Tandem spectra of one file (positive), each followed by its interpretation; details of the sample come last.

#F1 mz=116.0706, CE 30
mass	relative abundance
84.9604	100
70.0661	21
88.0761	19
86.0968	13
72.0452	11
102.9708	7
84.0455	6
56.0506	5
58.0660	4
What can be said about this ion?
Ion C5H10NO2+, likely [M+H]+ of C5H9NO2; structure open. Much of the strong signal is not assigned to this ion. Retention time: 1143 s.

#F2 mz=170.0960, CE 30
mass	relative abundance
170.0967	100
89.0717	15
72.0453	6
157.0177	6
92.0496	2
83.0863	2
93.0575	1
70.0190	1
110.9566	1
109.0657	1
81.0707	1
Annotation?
Ion formula C12H12N+; adduct and structure open. Retention time: 1143 s.

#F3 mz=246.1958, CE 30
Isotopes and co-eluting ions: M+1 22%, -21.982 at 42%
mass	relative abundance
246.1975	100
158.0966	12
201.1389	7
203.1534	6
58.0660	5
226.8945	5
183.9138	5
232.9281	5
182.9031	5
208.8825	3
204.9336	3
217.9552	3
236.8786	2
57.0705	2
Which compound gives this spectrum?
Precursor loses C2H7N to 201.1389. Fragments with one fitting formula: 158.0966 C11H12N+, 57.0705 C4H9+. Retention time: 1143 s.

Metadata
Sample origin: Homo sapiens
Acquired on: Agilent 6545 QTOF
Material: breast cancer cells
Extract: 80% methanol
Genotype: KDM2B knockdown (shKDM2B)
Strain: MDA-MB-231
Sample: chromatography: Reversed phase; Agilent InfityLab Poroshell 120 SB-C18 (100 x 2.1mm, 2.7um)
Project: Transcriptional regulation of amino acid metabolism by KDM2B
